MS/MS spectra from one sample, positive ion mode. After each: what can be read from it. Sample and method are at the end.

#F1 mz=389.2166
strong (>30%): 86.0965 [C5H12N+] 159.0916 [C10H11N2+] 187.0865 [C11H11N2O+] 258.1235 [C14H16N3O2+] 230.1287 [C13H16N3O+] 99.0553 [C4H7N2O+] 146.1176 [C7H16NO2+] 70.0654 [C4H8N+] 132.0807 [C9H10N+] 72.0811 [C4H10N+]
medium (5-30%): 130.0650 [C9H8N+] 170.0602 [C11H8NO+] 215.1391 [C10H19N2O3+] 120.0807 116.0706 [C5H10NO2+] 158.0966 [C11H12N+] 197.1284 [C10H17N2O2+] 84.0444 [C4H6NO+] 213.1026 [C13H13N2O+] 87.0995 241.0975 [C14H13N2O2+] 132.1016 [C6H14NO2+] 129.0659 [C5H9N2O2+] 126.0548 [C6H8NO2+] 160.0953 144.0808 [C10H10N+] 185.1073 [C12H13N2+] 188.0894 259.1257 102.0550 [C4H8NO2+] 157.1333 [C8H17N2O+] 98.0598 [C5H8NO+] 136.0760 [C8H10NO+] 231.1334 84.0807 [C5H10N+] 110.0709 [C5H8N3+]
Result: [M+H]+ of C20H28N4O4; a weak lead is CCC(C)C(NC(=O)C(Cc1c[nH]c2ccccc12)NC(=O)C(C)N)C(=O)O or something close to it. Eluted at 2.7 min.

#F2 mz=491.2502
strong (>30%): 70.0654 [C4H8N+] 86.0965 [C5H12N+] 263.1387 [C14H19N2O3+] 120.0807
medium (5-30%): 72.0811 [C4H10N+] 200.1405 104.0528 159.0916 [C10H11N2+] 229.1546 [C11H21N2O3+] 264.1420 247.0743 [C17H11O2+] 217.1366 228.1342 [C10H18N3O3+] 262.1184 [C13H16N3O3+] 183.1127 [C9H15N2O2+] 201.1235 [C9H17N2O3+] 245.1854 [C12H25N2O3+] 277.1902 [C16H25N2O2+] 164.1068 [C10H14NO+] 56.0500 [C3H6N+] 155.1175 [C8H15N2O+] 132.1020 [C6H14NO2+] 186.1237 [C8H16N3O2+] 129.1022 71.0686 172.1158
weak (<5%): 87.0997 110.0713 [C5H8N3+] 141.1023 [C7H13N2O+] 185.1651 [C10H21N2O+] 116.0706 [C5H10NO2+] 136.0760 [C8H10NO+] 166.0861 [C9H12NO2+] 84.0807 219.0800 74.0603
Result: C24H35N4O7+; most likely C24H34N4O7 as [M+H]+. No structure assigned. Eluted at 2.7 min.
Structure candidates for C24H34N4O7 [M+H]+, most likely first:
CCC(C)C(NC(=O)C(N)CC(=O)O)C(=O)N1CCCC1C(=O)NC(Cc1ccccc1)C(=O)O, p=7%
CC(C)CC(N)C(=O)NC(CC(=O)O)C(=O)N1CCCC1C(=O)NC(Cc1ccccc1)C(=O)O (in silico), p=3%
other, p=90%

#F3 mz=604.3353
strong (>30%): 70.0654 [C4H8N+] 86.0965 [C5H12N+] 229.1547 [C11H21N2O3+] 72.0811 [C4H10N+] 120.0808
medium (5-30%): 219.1493 [C13H19N2O+] 132.1018 [C6H14NO2+] 136.0755 [C8H10NO+] 247.1442 [C14H19N2O2+] 173.1286 [C8H17N2O2+] 215.1388 [C10H19N2O3+] 129.1021 201.1230 [C9H17N2O3+] 159.0917 [C10H11N2+] 157.1335 [C8H17N2O+] 230.1583 84.0444 [C4H6NO+] 102.0550 [C4H8NO2+] 110.0714 [C5H8N3+] 116.0706 [C5H10NO2+] 209.0924 [C10H13N2O3+] 181.0969 [C9H13N2O2+] 84.0810 [C5H10N+] 74.0603 [C3H8NO+] 169.1335 [C9H17N2O+] 187.1077 [C8H15N2O3+] 104.0531 164.1073 [C10H14NO+]
weak (<5%): 87.0998 263.1392 [C14H19N2O3+] 183.1494 [C10H19N2O+] 143.1176 [C7H15N2O+] 217.1357 185.1648 [C10H21N2O+] 101.0708 197.1281
Result: The ion is C30H46N5O8+. Likely class: Polypeptides. A better scan would help confirm this. Eluted at 2.7 min.

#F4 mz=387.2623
strong (>30%): 86.0965 [C5H12N+] 146.1175 [C7H16NO2+]
medium (5-30%): 197.1284 [C10H17N2O2+] 196.1443 [C10H18N3O+] 215.1393 [C10H19N2O3+] 70.0654 [C4H8N+] 214.1550 [C10H20N3O2+] 224.1393 [C11H18N3O2+] 129.0657 [C5H9N2O2+] 72.0811 [C4H10N+] 157.1337 [C8H17N2O+] 84.0445 [C4H6NO+] 369.2494 [C18H33N4O4+ (loss of H2O)] 116.0706 [C5H10NO2+] 242.1501 [C11H20N3O3+] 203.1390 [C9H19N2O3+] 83.0605 [C4H7N2+] 143.1179 [C7H15N2O+] 120.0807
weak (<5%): 87.0998 225.1237 [C11H17N2O3+] 102.0549 [C4H8NO2+] 141.0657 101.0709 98.0601 126.0551 69.0703 243.1323 132.1019 185.1281 169.1333 147.1215 370.2564 245.1294 259.2024 167.0340
Result: Ion formula probably C18H35N4O5+. A better scan would help confirm this. Eluted at 2.7 min.

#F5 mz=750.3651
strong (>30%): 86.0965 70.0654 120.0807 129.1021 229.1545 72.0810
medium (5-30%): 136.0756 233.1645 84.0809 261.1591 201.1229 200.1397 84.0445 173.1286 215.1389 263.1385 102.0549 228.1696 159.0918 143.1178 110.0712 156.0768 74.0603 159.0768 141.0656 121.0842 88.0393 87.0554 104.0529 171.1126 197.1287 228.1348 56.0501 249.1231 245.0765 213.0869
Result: Small ions: 159.0918 C10H11N2+, 141.0656 C6H9N2O2+, 102.0549 C4H8NO2+, 88.0393 C3H6NO2+, 87.0554 C3H7N2O+, 86.0965 C5H12N+, 84.0809 C5H10N+, 84.0445 C4H6NO+, 74.0603 C3H8NO+, 72.0810 C4H10N+, 70.0654 C4H8N+, 56.0501 C3H6N+. Possible markers: 86.0965 (leucine or isoleucine immonium), 84.0809 (lysine or pipecolate immonium), 70.0654 (proline immonium). Eluted at 2.7 min.

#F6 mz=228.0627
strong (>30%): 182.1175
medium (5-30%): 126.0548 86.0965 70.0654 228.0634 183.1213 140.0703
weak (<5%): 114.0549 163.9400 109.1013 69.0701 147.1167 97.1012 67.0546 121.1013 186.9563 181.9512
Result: Reads as iron adduct ion (FeC4H18N3O4+). A better scan would help confirm this. Eluted at 2.7 min.

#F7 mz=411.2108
strong (>30%): 357.1808 [C20H25N2O4+ (loss of 3 H2O)] 86.0965 [C5H12N+] 200.1279 [C10H18NO3+] 120.0807 164.1070 [C10H14NO+] 70.0654 [C4H8N+]
medium (5-30%): 358.1841 166.1225 [C10H16NO+] 72.0811 [C4H10N+] 217.1359 104.0528 182.1174 [C10H16NO2+] 244.0967 166.0863 [C9H12NO2+] 251.1202 279.1698 [C15H23N2O3+] 375.1911 [C20H27N2O5+ (loss of 2 H2O)] 329.1856 [C19H25N2O3+ (loss of CH6O4)] 96.0443 [C5H6NO+] 81.0337 [C5H5O+] 84.0445 [C4H6NO+] 393.1982 218.1384 201.1320 138.1276 [C9H16N+] 87.0998 169.1334 [C9H17N2O+] 84.0809 [C5H10N+] 132.1017 [C6H14NO2+] 289.1535 [C16H21N2O3+] 198.0911 [C13H12NO+] 69.0702 [C5H9+] 172.1150 165.1105 311.1742 [C19H23N2O2+]
weak (<5%): 69.0337 [C4H5O+]
Result: C20H31N2O7+; most likely C20H30N2O7 as [M+H]+. No structure assigned. A better scan would help confirm this. Eluted at 2.7 min.

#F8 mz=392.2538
strong (>30%): 86.0965 [C5H12N+] 199.1803 [C11H23N2O+]
medium (5-30%): 159.0916 [C10H11N2+] 227.1753 [C12H23N2O2+] 149.0233 [C8H5O3+] 245.0918 120.0807 130.0651 [C9H8N+] 70.0654 [C4H8N+] 170.0599 [C11H8NO+] 200.1836
weak (<5%): 132.0807 [C9H10N+] 87.0997 72.0811 279.1698 166.0860 160.0954 144.0807 246.0946 233.1655 188.0706 69.0702 217.0973 374.1508
Result: [M+H]+ of C21H33N3O4; a weak lead is Leu-Leu-Phe, CC(C)CC(N)C(=O)NC(CC(C)C)C(=O)NC(Cc1ccccc1)C(=O)O or something close to it. Likely class: Polypeptides. Eluted at 2.7 min.
Structure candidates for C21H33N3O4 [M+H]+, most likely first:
Leu-Leu-Phe, CC(C)CC(N)C(=O)NC(CC(C)C)C(=O)NC(Cc1ccccc1)C(=O)O, p=10%
Leu-Ile-Phe, CCC(C)C(NC(=O)C(N)CC(C)C)C(=O)NC(Cc1ccccc1)C(=O)O, p=4%
other, p=86%

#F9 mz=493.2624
strong (>30%): 86.0965 [C5H12N+] 120.0807 72.0810 [C4H10N+] 70.0654 [C4H8N+]
medium (5-30%): 263.1026 [C13H15N2O4+] 231.1704 [C11H23N2O3+] 235.1076 [C12H15N2O3+] 381.2106 201.1230 [C9H17N2O3+] 187.1070 [C8H15N2O3+] 279.1695 [C15H23N2O3+] 268.1259 264.1425 104.0527 263.1392 [C14H19N2O3+] 129.1021 217.0978 [C12H13N2O2+] 215.1031 [C9H15N2O4+] 121.0840 132.1017 [C6H14NO2+] 229.1547 [C11H21N2O3+] 110.0712 [C5H8N3+] 136.0755 [C8H10NO+] 116.0706 [C5H10NO2+]
weak (<5%): 230.1578 71.0687 84.0809 [C5H10N+] 229.1184 [C10H17N2O4+] 87.0996 199.1805 234.1233 166.0870 159.0916 74.0603 84.0445 56.0500
Result: C24H37N4O7+; most likely C24H36N4O7 as [M+H]+. No structure assigned. A better scan would help confirm this. Eluted at 2.7 min.

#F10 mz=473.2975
strong (>30%): 86.0965 [C5H12N+]
medium (5-30%): 70.0654 [C4H8N+] 201.1233 [C9H17N2O3+] 229.1545 [C11H21N2O3+] 229.1186 [C10H17N2O4+] 200.1392 [C9H18N3O2+] 245.1856 [C12H25N2O3+] 228.1341 [C10H18N3O3+] 199.1802 [C11H23N2O+] 72.0810 [C4H10N+] 183.1127 [C9H15N2O2+] 87.0998
weak (<5%): 132.1018 [C6H14NO2+] 120.0806 227.1754 217.1361 69.0702 141.1022 342.2016 341.2183 247.1289 116.0705 104.0528 202.1268
Result: Ion formula probably C22H41N4O7+. Eluted at 2.7 min.

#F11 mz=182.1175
strong (>30%): 126.0549 [C6H8NO2+ (loss of C4H8)] 113.9636 182.1175 [C10H16NO2+ precursor] 114.0549 [C5H8NO2+ (loss of C5H8)] 140.0705 [C7H10NO2+ (loss of C3H6)]
medium (5-30%): 131.9742 69.0702 [C5H9+] 141.9585 159.9692 84.0445 [C4H6NO+ (loss of C6H10O)] 98.0600 [C5H8NO+ (loss of C5H8O)] 72.9373 108.0443 [C6H6NO+ (loss of C4H10O)] 98.9839 140.1068 [C8H14NO+ (loss of C2H2O)] 122.0963 [C8H12N+ (loss of C2H4O2)] 122.0599 [C7H8NO+ (loss of C3H8O)] 127.0584 96.0806 [C6H10N+ (loss of C4H6O2)] 164.1067 [C10H14NO+ (loss of H2O)] 72.0446 [C3H6NO+] 90.9477
weak (<5%): 123.0439 [C7H7O2+ (loss of C3H9N)] 115.0579 139.0626 123.0804 [C8H11O+ (loss of C2H5NO)] 127.0156 111.9683 81.0701 97.9688 98.0963 95.0856 141.0737 136.0756 91.0541 56.9427
Result: C10H16NO2+; most likely C10H15NO2 as [M+H]+. No structure assigned. Eluted at 2.8 min.

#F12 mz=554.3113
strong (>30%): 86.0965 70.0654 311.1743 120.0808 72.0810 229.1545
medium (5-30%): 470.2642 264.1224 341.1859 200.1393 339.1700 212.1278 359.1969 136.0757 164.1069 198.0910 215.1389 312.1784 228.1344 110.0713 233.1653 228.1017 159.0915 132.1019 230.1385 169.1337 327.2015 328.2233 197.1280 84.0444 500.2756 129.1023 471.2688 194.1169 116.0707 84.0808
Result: Small ions: 159.0915 C10H11N2+, 116.0707 C5H10NO2+, 86.0965 C5H12N+, 84.0808 C5H10N+, 84.0444 C4H6NO+, 72.0810 C4H10N+, 70.0654 C4H8N+. Possible markers: 86.0965 (leucine or isoleucine immonium), 70.0654 (proline immonium). Eluted at 2.8 min.

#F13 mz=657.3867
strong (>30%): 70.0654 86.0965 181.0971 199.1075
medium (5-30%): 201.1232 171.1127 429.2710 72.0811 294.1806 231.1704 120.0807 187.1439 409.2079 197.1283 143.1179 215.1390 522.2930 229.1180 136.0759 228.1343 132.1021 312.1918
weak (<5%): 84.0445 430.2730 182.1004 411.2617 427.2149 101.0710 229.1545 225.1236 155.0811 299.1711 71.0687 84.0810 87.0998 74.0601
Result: Small ions: 136.0759 C8H10NO+, 132.1021 C6H14NO2+, 86.0965 C5H12N+, 72.0811 C4H10N+, 70.0654 C4H8N+. Possible markers: 86.0965 (leucine or isoleucine immonium), 70.0654 (proline immonium). Eluted at 2.8 min.

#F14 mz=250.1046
strong (>30%): 250.1048 [C11H17NNaO4+ precursor]
medium (5-30%): 136.0369 [C5H7NNaO2+]
weak (<5%): 231.1379 123.0804 [C8H11O+] 189.0541 93.0699 [C7H9+] 79.0545 [C6H7+] 107.0855 [C8H11+] 95.0856 [C7H11+] 81.0700 [C6H9+] 86.0963 [C5H12N+] 59.0496 [C3H7O+] 159.1169 233.1526 137.0404 84.0809 [C5H10N+] 117.0697 185.1322 67.0545 145.1009 109.1012 131.0854 135.1163 133.1014 70.0655 161.0596 121.1010 120.0811 105.0698 69.0702 223.0927 233.1172 205.1579 149.0963 117.0905 107.0490
Result: C11H17NNaO4+; most likely C11H17NO4 as [M+Na]+. No structure assigned. Eluted at 2.8 min.

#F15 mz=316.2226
strong (>30%): 86.0965 [C5H12N+] 146.1175 [C7H16NO2+] 143.1179 [C7H15N2O+]
medium (5-30%): 149.0597 [C9H9O2+] 171.1126 [C8H15N2O2+] 70.0655 [C4H8N+] 158.1176 [C8H16NO2+] 281.1158 133.0646 [C9H9O+] 107.0491 [C7H7O+] 87.0998
weak (<5%): 147.1210 72.0810 [C4H10N+] 144.1215 116.0704 [C5H10NO2+] 105.0332 [C7H5O+] 187.0751 120.0805 133.1011 121.1011 69.0702 95.0856 84.0810 109.1010 84.0445 119.0855 299.1995 93.0698 81.0699
Result: C15H30N3O4+; most likely C15H29N3O4 as [M+H]+. No structure assigned. A better scan would help confirm this. Eluted at 2.8 min.

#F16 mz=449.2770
strong (>30%): 86.0965 [C5H12N+] 72.0811 [C4H10N+] 120.0807 272.1753 [C16H22N3O+]
medium (5-30%): 185.1284 [C9H17N2O2+] 70.0654 [C4H8N+] 159.0917 [C10H11N2+] 157.1335 [C8H17N2O+] 191.1178 [C11H15N2O+] 219.1132 [C12H15N2O2+] 255.1489 [C16H19N2O+] 170.0601 [C11H8NO+] 130.0651 [C9H8N+] 265.1545 [C14H21N2O3+] 199.1807 [C11H23N2O+] 187.0866 [C11H11N2O+] 200.1431 [C14H18N+] 166.0857 [C9H12NO2+] 132.1019 [C6H14NO2+] 171.1130 [C8H15N2O2+] 143.1180 [C7H15N2O+] 110.0713 [C5H8N3+] 223.1074 [C11H15N2O3+] 300.1692 [C17H22N3O2+] 279.1705 [C15H23N2O3+] 141.1021 [C7H13N2O+] 116.0706 [C5H10NO2+] 231.1700 [C11H23N2O3+] 87.0997 227.1543 [C15H19N2+] 284.1958 [C14H26N3O3+] 132.0809 [C9H10N+] 136.0757 [C8H10NO+]
weak (<5%): 144.0807 [C10H10N+] 84.0808 [C5H10N+] 273.1814
Result: C23H37N4O5+; most likely C23H36N4O5 as [M+H]+. No structure assigned. Eluted at 2.8 min.

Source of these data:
Organism: Mus musculus
Acquired on: Q Exactive
Material: feces
Strain: C57BL/6N
Method: C18 UHPLC, Q Exactive, positive mode
Dataset: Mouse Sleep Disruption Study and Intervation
